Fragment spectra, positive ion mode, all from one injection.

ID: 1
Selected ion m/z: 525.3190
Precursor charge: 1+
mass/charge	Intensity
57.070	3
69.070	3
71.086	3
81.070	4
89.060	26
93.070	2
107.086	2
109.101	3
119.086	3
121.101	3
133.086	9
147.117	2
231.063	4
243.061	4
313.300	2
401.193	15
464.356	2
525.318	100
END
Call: Fragments with one fitting formula: 147.117 C11H15+, 119.086 C9H11+, 109.101 C8H13+, 107.086 C8H11+, 93.070 C7H9+, 89.060 C4H9O2+, 81.070 C6H9+, 71.086 C5H11+, 69.070 C5H9+, 57.070 C4H9+. Elutes at 8.3 min.

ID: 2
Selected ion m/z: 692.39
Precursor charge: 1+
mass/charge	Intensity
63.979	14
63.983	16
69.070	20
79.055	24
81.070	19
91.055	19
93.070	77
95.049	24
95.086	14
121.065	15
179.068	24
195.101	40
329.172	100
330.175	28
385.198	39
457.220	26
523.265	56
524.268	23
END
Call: Fragments with one fitting formula: 95.086 C7H11+, 95.049 C6H7O+, 93.070 C7H9+, 91.055 C7H7+, 81.070 C6H9+, 79.055 C6H7+, 69.070 C5H9+. Elutes at 8.3 min.

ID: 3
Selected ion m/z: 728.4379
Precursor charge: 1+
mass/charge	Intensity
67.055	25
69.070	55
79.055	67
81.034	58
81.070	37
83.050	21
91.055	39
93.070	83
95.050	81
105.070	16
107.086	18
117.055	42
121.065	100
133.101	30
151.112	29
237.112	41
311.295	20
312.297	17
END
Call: Fragments with one fitting formula: 117.055 C5H9O3+, 107.086 C8H11+, 105.070 C8H9+, 95.050 C6H7O+, 93.070 C7H9+, 91.055 C7H7+, 83.050 C5H7O+, 81.070 C6H9+, 81.034 C5H5O+, 79.055 C6H7+, 69.070 C5H9+, 67.055 C5H7+. Elutes at 8.4 min.

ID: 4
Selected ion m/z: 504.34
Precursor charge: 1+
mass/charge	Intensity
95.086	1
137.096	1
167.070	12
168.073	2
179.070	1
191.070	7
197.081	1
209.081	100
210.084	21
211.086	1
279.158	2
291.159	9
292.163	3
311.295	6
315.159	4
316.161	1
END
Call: Ion formula probably C30H47O6+. The selected precursor is its M+1 isotope peak. Elutes at 8.4 min.

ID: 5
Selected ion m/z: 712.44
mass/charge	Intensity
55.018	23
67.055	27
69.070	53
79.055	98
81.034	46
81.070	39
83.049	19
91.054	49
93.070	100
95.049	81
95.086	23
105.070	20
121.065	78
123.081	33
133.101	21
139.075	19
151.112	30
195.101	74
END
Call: Fragments with one fitting formula: 105.070 C8H9+, 95.086 C7H11+, 95.049 C6H7O+, 93.070 C7H9+, 91.054 C7H7+, 83.049 C5H7O+, 81.070 C6H9+, 81.034 C5H5O+, 79.055 C6H7+, 69.070 C5H9+, 67.055 C5H7+, 55.018 C3H3O+. Elutes at 8.2 min.

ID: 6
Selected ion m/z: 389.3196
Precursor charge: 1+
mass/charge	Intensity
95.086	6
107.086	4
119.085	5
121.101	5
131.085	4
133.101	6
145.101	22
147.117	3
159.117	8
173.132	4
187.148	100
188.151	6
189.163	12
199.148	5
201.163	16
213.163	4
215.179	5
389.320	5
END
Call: Fragments with one fitting formula: 159.117 C12H15+, 145.101 C11H13+, 95.086 C7H11+. Elutes at 8.2 min.

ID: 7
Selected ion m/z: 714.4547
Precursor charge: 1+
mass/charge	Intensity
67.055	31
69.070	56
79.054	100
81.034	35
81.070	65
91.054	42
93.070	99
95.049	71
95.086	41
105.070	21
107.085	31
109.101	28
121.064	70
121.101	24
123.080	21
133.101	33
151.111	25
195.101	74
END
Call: Fragments with one fitting formula: 109.101 C8H13+, 107.085 C8H11+, 105.070 C8H9+, 95.086 C7H11+, 93.070 C7H9+, 91.054 C7H7+, 81.070 C6H9+, 81.034 C5H5O+, 79.054 C6H7+, 69.070 C5H9+, 67.055 C5H7+. Elutes at 8.2 min.

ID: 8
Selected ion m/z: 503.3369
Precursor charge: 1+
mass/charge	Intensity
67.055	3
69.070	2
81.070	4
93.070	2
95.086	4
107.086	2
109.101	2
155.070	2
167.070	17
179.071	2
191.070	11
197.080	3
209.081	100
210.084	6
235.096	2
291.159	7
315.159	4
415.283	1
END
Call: No confident match or formula. Elutes at 8.3 min.

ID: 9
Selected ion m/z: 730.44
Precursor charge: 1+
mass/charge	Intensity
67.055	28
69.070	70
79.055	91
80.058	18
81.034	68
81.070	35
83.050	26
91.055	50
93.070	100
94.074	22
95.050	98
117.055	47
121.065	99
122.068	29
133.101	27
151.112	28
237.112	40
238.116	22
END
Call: Fragments with one fitting formula: 117.055 C5H9O3+, 95.050 C6H7O+, 93.070 C7H9+, 91.055 C7H7+, 83.050 C5H7O+, 81.070 C6H9+, 81.034 C5H5O+, 79.055 C6H7+, 69.070 C5H9+, 67.055 C5H7+. Elutes at 8.4 min.

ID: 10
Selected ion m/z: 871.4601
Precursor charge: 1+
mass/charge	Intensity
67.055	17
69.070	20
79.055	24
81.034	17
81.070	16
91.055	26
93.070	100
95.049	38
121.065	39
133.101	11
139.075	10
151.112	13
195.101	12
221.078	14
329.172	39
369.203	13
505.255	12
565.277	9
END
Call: Fragments with one fitting formula: 95.049 C6H7O+, 93.070 C7H9+, 91.055 C7H7+, 81.070 C6H9+, 81.034 C5H5O+, 79.055 C6H7+, 69.070 C5H9+, 67.055 C5H7+. Elutes at 8.5 min.

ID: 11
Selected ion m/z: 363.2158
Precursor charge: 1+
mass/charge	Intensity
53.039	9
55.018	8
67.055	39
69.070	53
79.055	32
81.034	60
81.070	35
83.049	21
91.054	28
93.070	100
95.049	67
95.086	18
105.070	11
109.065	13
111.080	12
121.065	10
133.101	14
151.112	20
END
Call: Fragments with one fitting formula: 105.070 C8H9+, 95.086 C7H11+, 95.049 C6H7O+, 93.070 C7H9+, 91.054 C7H7+, 83.049 C5H7O+, 81.070 C6H9+, 81.034 C5H5O+, 79.055 C6H7+, 69.070 C5H9+, 67.055 C5H7+, 55.018 C3H3O+, 53.039 C4H5+. Elutes at 8.2 min.

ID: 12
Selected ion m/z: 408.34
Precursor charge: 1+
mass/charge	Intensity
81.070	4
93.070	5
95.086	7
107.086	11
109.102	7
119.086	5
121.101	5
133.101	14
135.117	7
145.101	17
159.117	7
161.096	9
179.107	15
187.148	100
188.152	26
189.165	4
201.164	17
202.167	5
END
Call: Fragments with one fitting formula: 159.117 C12H15+, 145.101 C11H13+, 109.102 C8H13+, 107.086 C8H11+, 95.086 C7H11+. Elutes at 8.2 min.

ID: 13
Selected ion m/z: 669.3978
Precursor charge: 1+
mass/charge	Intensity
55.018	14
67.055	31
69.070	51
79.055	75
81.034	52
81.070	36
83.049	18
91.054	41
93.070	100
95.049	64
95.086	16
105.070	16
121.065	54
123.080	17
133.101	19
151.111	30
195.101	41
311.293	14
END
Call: Fragments with one fitting formula: 105.070 C8H9+, 95.086 C7H11+, 95.049 C6H7O+, 93.070 C7H9+, 91.054 C7H7+, 83.049 C5H7O+, 81.070 C6H9+, 81.034 C5H5O+, 79.055 C6H7+, 69.070 C5H9+, 67.055 C5H7+, 55.018 C3H3O+. Elutes at 8.2 min.

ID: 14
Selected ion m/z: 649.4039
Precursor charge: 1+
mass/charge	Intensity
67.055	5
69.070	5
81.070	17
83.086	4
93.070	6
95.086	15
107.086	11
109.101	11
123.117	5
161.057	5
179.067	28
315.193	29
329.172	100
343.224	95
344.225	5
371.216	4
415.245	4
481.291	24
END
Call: Fragments with one fitting formula: 123.117 C9H15+, 109.101 C8H13+, 107.086 C8H11+, 95.086 C7H11+, 93.070 C7H9+, 81.070 C6H9+, 67.055 C5H7+. Elutes at 8.5 min.

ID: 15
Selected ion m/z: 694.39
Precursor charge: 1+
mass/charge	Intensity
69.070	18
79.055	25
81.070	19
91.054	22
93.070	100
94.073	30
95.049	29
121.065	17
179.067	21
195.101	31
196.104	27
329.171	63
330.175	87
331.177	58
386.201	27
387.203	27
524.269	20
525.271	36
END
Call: Fragments with one fitting formula: 93.070 C7H9+, 91.054 C7H7+, 81.070 C6H9+, 79.055 C6H7+, 69.070 C5H9+. Elutes at 8.2 min.

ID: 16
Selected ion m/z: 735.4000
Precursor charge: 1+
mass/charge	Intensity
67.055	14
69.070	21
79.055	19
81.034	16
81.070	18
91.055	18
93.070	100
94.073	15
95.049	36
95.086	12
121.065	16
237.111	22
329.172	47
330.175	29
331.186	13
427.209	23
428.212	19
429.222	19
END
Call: Fragments with one fitting formula: 95.086 C7H11+, 95.049 C6H7O+, 93.070 C7H9+, 91.055 C7H7+, 81.070 C6H9+, 81.034 C5H5O+, 79.055 C6H7+, 69.070 C5H9+, 67.055 C5H7+. Elutes at 8.4 min.

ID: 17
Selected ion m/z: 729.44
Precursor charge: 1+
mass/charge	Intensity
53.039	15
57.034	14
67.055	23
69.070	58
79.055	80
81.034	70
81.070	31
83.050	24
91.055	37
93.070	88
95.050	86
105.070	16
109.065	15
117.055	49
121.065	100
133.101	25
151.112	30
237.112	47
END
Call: Fragments with one fitting formula: 117.055 C5H9O3+, 109.065 C7H9O+, 105.070 C8H9+, 95.050 C6H7O+, 93.070 C7H9+, 91.055 C7H7+, 83.050 C5H7O+, 81.070 C6H9+, 81.034 C5H5O+, 79.055 C6H7+, 69.070 C5H9+, 67.055 C5H7+, 57.034 C3H5O+, 53.039 C4H5+. Elutes at 8.4 min.

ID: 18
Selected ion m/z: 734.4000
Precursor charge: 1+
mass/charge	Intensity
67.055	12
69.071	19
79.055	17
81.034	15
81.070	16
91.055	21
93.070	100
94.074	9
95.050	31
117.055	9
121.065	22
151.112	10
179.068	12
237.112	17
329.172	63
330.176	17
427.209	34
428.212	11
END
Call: Fragments with one fitting formula: 121.065 C8H9O+, 117.055 C5H9O3+, 95.050 C6H7O+, 93.070 C7H9+, 91.055 C7H7+, 81.070 C6H9+, 81.034 C5H5O+, 79.055 C6H7+, 69.071 C5H9+, 67.055 C5H7+. Elutes at 8.4 min.

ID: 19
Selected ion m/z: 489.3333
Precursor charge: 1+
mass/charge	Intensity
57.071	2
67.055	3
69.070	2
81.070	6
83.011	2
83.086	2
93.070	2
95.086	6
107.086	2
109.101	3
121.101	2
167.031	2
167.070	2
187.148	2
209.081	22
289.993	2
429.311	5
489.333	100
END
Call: Fragments with one fitting formula: 109.101 C8H13+, 107.086 C8H11+, 95.086 C7H11+, 93.070 C7H9+, 83.086 C6H11+, 81.070 C6H9+, 69.070 C5H9+, 67.055 C5H7+, 57.071 C4H9+. Elutes at 8.2 min.

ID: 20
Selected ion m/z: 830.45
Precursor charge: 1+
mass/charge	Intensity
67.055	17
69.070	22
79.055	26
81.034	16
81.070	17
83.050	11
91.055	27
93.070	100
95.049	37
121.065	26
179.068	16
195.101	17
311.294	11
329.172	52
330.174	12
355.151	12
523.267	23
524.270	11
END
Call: Fragments with one fitting formula: 95.049 C6H7O+, 93.070 C7H9+, 91.055 C7H7+, 83.050 C5H7O+, 81.070 C6H9+, 81.034 C5H5O+, 79.055 C6H7+, 69.070 C5H9+, 67.055 C5H7+. Elutes at 8.3 min.

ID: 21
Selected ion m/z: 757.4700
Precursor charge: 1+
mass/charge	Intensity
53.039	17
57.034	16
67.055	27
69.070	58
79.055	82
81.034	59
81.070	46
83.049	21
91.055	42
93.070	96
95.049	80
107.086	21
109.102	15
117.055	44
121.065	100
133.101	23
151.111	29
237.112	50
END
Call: Fragments with one fitting formula: 117.055 C5H9O3+, 109.102 C8H13+, 107.086 C8H11+, 95.049 C6H7O+, 93.070 C7H9+, 91.055 C7H7+, 83.049 C5H7O+, 81.070 C6H9+, 81.034 C5H5O+, 79.055 C6H7+, 69.070 C5H9+, 67.055 C5H7+, 57.034 C3H5O+, 53.039 C4H5+. Elutes at 8.4 min.

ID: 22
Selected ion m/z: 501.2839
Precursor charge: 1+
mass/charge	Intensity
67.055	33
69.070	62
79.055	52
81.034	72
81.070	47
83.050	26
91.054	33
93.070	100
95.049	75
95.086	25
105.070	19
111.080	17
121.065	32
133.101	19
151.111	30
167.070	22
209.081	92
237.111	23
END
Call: Fragments with one fitting formula: 105.070 C8H9+, 95.086 C7H11+, 95.049 C6H7O+, 93.070 C7H9+, 91.054 C7H7+, 83.050 C5H7O+, 81.070 C6H9+, 81.034 C5H5O+, 79.055 C6H7+, 69.070 C5H9+, 67.055 C5H7+. Elutes at 8.2 min.

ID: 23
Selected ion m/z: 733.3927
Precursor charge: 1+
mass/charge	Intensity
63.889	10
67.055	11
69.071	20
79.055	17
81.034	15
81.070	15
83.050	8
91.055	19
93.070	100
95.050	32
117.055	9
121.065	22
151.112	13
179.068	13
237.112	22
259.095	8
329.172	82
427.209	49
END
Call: Fragments with one fitting formula: 117.055 C5H9O3+, 95.050 C6H7O+, 93.070 C7H9+, 91.055 C7H7+, 83.050 C5H7O+, 81.070 C6H9+, 81.034 C5H5O+, 79.055 C6H7+, 69.071 C5H9+, 67.055 C5H7+. Elutes at 8.4 min.

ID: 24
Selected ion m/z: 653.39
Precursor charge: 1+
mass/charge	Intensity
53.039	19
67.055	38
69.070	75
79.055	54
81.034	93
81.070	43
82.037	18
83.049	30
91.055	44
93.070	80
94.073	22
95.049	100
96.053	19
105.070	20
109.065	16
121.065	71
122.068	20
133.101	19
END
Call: Fragments with one fitting formula: 105.070 C8H9+, 95.049 C6H7O+, 93.070 C7H9+, 91.055 C7H7+, 83.049 C5H7O+, 81.070 C6H9+, 81.034 C5H5O+, 79.055 C6H7+, 69.070 C5H9+, 67.055 C5H7+, 53.039 C4H5+. Elutes at 8.2 min.

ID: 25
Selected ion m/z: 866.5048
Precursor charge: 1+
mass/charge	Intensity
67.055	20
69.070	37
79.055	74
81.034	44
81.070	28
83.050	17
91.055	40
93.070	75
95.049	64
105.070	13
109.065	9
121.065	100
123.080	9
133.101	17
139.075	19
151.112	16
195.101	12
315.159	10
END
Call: Fragments with one fitting formula: 105.070 C8H9+, 95.049 C6H7O+, 93.070 C7H9+, 91.055 C7H7+, 83.050 C5H7O+, 81.070 C6H9+, 81.034 C5H5O+, 79.055 C6H7+, 69.070 C5H9+, 67.055 C5H7+. Elutes at 8.5 min.

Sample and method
Species: Euphorbiaceae
Instrument: Q-Exactive Plus
Preparation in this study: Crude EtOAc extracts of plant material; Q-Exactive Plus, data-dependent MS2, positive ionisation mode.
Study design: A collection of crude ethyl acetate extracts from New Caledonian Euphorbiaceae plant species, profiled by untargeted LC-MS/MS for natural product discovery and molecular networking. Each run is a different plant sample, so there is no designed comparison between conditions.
Setting: New Caledonia
Extract: ethyl acetate
Material: plant crude extract
Method: Q-Exactive Plus, ddMS2, positive mode
Data set: New Caledonian Euphorbiaceae part1
Tags: euphorbiaceae, new-caledonia
Accession: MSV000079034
